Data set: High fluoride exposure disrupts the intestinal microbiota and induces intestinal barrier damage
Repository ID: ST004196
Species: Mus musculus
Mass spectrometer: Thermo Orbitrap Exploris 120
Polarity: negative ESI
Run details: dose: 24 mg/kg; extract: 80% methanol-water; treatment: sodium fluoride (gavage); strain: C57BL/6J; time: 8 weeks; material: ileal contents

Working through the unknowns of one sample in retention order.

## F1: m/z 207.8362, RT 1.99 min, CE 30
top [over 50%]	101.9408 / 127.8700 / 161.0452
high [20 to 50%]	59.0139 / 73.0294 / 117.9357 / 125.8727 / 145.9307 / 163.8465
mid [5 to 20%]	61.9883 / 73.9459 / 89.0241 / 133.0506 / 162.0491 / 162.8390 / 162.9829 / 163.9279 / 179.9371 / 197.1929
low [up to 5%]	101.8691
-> Reads as inorganic or metal-containing ion. Confidence 0.80. The spectrum may be mixed.

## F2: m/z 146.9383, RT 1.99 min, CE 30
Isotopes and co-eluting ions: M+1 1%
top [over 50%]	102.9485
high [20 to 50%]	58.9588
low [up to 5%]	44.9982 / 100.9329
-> Probably not a sample metabolite as such: iron adduct ion, FeC2H3O4-. Confidence 0.97.

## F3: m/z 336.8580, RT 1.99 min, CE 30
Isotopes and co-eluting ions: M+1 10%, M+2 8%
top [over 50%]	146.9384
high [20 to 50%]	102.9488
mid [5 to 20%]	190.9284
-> Reads as inorganic or metal-containing ion. Confidence 0.80.

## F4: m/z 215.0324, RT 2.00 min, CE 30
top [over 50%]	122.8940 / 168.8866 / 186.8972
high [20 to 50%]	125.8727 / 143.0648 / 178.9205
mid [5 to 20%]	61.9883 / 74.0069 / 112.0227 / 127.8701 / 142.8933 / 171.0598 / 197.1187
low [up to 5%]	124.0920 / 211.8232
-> Reads as inorganic or metal-containing ion. Confidence 0.80. The spectrum may be mixed.

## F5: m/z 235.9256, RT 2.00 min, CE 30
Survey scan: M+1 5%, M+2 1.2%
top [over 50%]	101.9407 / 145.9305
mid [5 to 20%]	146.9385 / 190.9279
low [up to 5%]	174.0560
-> Reads as inorganic or metal-containing ion. Confidence 0.80.

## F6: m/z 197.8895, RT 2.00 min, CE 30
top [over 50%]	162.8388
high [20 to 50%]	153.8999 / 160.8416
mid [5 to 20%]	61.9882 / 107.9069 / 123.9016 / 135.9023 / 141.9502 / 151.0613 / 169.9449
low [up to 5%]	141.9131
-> Reads as inorganic or metal-containing ion. Confidence 0.80. The spectrum may be mixed.

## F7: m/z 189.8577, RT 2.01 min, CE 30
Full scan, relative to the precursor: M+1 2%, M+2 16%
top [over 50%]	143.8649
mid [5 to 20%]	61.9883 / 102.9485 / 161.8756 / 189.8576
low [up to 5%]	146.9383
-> Reads as inorganic or metal-containing ion. This scan alone may not settle the call. Confidence 0.78.

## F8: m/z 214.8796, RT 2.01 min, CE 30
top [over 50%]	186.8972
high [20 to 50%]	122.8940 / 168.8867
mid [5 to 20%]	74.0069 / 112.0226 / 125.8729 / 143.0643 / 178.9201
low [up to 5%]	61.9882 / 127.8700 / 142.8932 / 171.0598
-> Reads as inorganic or metal-containing ion. Confidence 0.80. The spectrum may be mixed.

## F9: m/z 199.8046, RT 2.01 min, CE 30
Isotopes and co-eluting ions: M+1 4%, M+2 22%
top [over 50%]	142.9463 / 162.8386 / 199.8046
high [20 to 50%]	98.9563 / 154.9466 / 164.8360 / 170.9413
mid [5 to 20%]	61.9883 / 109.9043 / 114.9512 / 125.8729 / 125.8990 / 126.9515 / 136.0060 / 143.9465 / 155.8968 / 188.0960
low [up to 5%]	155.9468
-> Reads as inorganic or metal-containing ion. Confidence 0.80.

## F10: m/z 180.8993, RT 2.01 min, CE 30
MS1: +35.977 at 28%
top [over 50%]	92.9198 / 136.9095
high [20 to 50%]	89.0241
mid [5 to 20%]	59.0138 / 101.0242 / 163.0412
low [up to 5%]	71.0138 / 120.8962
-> Reads as inorganic or metal-containing ion. Confidence 0.80.

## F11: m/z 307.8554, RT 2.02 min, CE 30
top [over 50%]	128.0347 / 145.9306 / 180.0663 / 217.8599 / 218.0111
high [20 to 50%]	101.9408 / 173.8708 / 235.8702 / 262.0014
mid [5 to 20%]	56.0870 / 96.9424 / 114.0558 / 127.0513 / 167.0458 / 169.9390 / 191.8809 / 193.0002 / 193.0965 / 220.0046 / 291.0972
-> Reads as inorganic or metal-containing ion. Confidence 0.80.

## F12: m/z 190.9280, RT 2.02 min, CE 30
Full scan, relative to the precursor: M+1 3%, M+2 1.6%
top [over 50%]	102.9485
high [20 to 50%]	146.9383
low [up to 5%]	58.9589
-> Reads as inorganic or metal-containing ion. Confidence 0.80.

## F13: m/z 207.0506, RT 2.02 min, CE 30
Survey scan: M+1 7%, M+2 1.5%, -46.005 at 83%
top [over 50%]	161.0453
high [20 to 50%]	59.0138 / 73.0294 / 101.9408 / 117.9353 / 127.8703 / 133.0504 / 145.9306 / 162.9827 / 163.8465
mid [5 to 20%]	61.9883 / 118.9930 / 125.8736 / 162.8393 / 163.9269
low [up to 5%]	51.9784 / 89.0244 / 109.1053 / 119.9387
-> The ion is C7H11O7-. Much of the strong signal is not assigned to this ion.

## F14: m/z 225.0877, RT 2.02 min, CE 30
top [over 50%]	181.0980 [C9H13N2O2- (loss of CO2)] / 225.0877 [C10H13N2O4- (precursor)]
high [20 to 50%]	82.0297 [C4H4NO-] / 89.0242 [C3H5O3-] / 135.9016
mid [5 to 20%]	59.0137 [C2H3O2-] / 71.0138 [C3H3O2-] / 104.9280 / 112.0408 [C5H6NO2-] / 113.0241 [C5H5O3-] / 119.0350 [C4H7O4-] / 153.0667 [C7H9N2O2- (loss of C3H4O2)] / 178.8335
low [up to 5%]	61.9884 / 91.9122 / 165.0680
-> Likely PyroGlu-Pro, O=C1CCC(C(=O)N2CCCC2C(=O)O)N1 or a close isomer (C10H14N2O4, [M-H]-). Confidence 0.73. The spectrum may be mixed.
Structure candidates for C10H14N2O4 [M-H]-, most likely first: PyroGlu-Pro, O=C1CCC(C(=O)N2CCCC2C(=O)O)N1, p=0.46 | O=C(O)C1CCC(=O)N1C(=O)C1CCCN1, p=0.09 | Cyclo(Pro-Glu), O=C(O)CCC1NC(=O)C2CCCN2C1=O, p=0.05 | not listed, p=0.40

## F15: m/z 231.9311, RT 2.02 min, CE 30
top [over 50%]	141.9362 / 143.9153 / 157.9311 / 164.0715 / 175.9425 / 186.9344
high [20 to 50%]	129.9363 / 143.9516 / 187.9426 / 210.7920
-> Reads as inorganic or metal-containing ion. Confidence 0.80.

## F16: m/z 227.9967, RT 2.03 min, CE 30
top [over 50%]	148.0398 [C8H6NO2- (loss of SO3)] / 227.9971 [C8H6NO5S- (precursor)]
high [20 to 50%]	137.8989
mid [5 to 20%]	79.9575
-> Ion C8H6NO5S-, likely [M-H]- of C8H7NO5S; structure open. Confidence 0.87.

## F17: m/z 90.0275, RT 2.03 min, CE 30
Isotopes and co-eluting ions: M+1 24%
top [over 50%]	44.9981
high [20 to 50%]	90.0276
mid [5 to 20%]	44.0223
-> The ion is C3H5O3-. The selected precursor is its M+1 isotope peak. Confidence 0.98.

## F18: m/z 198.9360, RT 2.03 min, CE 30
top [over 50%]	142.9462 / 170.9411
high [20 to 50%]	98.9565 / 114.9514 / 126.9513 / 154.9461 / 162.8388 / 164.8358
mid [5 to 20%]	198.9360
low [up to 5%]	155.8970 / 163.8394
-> Reads as inorganic or metal-containing ion. Confidence 0.80.

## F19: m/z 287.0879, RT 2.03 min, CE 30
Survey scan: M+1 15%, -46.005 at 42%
top [over 50%]	241.0822 [C10H13N2O5- (loss of CH2O2)]
high [20 to 50%]	197.8037
mid [5 to 20%]	121.0485 / 122.1070 / 280.9294
-> Best ion formula, uncertain: C11H15N2O7-. Confidence 0.76.
